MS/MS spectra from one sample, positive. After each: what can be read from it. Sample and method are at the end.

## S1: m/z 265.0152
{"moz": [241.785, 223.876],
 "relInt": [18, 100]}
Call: Reads as inorganic or metal-containing ion. This scan alone may not settle the call. Eluted at 10.1 min. CE 35.

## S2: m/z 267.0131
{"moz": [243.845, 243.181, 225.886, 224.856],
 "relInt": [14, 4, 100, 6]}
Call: Reads as inorganic or metal-containing ion. Eluted at 9.7 min. CE 35.

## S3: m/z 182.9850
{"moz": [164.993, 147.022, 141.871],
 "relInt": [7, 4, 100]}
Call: Reads as inorganic or metal-containing ion. This scan alone may not settle the call. Eluted at 10.5 min. CE 35.

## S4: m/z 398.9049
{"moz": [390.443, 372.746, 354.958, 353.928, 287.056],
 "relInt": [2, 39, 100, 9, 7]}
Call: Reads as inorganic or metal-containing ion. Eluted at 9.7 min. CE 35.

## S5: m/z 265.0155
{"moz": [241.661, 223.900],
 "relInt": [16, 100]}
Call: Reads as inorganic or metal-containing ion. This scan alone may not settle the call. Eluted at 9.7 min. CE 35.

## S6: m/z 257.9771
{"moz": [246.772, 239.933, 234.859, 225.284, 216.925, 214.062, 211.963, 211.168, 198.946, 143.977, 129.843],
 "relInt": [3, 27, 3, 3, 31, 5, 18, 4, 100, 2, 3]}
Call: Reads as inorganic or metal-containing ion. Eluted at 9.8 min. CE 35.

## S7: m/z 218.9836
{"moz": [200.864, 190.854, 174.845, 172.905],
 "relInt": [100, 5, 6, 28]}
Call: Reads as inorganic or metal-containing ion. Eluted at 10.0 min. CE 35.

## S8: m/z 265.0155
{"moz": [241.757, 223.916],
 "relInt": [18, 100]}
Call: Reads as inorganic or metal-containing ion. This scan alone may not settle the call. Eluted at 9.7 min. CE 35.

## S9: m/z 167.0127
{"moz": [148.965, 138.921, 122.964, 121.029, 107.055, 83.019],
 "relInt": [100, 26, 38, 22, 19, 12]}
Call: Reads as inorganic or metal-containing ion. Eluted at 10.0 min. CE 35.

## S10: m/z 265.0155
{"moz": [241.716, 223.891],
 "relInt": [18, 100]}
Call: Reads as inorganic or metal-containing ion. This scan alone may not settle the call. Eluted at 9.7 min. CE 35.

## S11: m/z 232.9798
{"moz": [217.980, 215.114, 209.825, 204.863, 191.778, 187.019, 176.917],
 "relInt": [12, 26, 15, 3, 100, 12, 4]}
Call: Reads as inorganic or metal-containing ion. This scan alone may not settle the call. Eluted at 10.5 min. CE 35.

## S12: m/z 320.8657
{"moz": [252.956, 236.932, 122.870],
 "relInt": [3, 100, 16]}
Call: Reads as inorganic or metal-containing ion. Eluted at 10.6 min. CE 35.

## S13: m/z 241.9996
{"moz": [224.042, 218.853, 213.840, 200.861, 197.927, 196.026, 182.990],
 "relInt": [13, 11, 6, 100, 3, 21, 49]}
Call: Reads as inorganic or metal-containing ion. This scan alone may not settle the call. Eluted at 9.8 min. CE 35.

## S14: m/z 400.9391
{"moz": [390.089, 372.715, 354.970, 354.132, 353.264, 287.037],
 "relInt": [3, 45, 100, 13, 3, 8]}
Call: Reads as inorganic or metal-containing ion. Eluted at 9.6 min. CE 35.

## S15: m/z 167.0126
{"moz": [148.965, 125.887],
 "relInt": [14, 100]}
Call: Reads as inorganic or metal-containing ion. The spectrum may be mixed. Eluted at 10.4 min. CE 35.

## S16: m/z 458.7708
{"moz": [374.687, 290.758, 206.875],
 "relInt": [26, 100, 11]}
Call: Reads as inorganic or metal-containing ion. This scan alone may not settle the call. Eluted at 10.6 min. CE 35.

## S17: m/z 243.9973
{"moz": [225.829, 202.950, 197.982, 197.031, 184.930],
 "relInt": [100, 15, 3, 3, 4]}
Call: Reads as inorganic or metal-containing ion. Eluted at 9.8 min. CE 35.

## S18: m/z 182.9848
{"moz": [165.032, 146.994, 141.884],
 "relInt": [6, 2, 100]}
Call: Reads as inorganic or metal-containing ion. This scan alone may not settle the call. The spectrum may be mixed. Eluted at 10.4 min. CE 35.

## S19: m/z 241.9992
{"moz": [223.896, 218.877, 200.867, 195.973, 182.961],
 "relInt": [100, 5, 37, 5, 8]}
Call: Reads as inorganic or metal-containing ion. Eluted at 10.2 min. CE 35.

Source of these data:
Listed for the study as a whole: Petroselinum crispum, blank sample
MS platform: LTQ-FT (Thermo Fisher Scientific)
Run details: cultivar: Paramount; tissue: shoot; organism: Petroselinum crispum
Title: LC-MS analysis of parsley
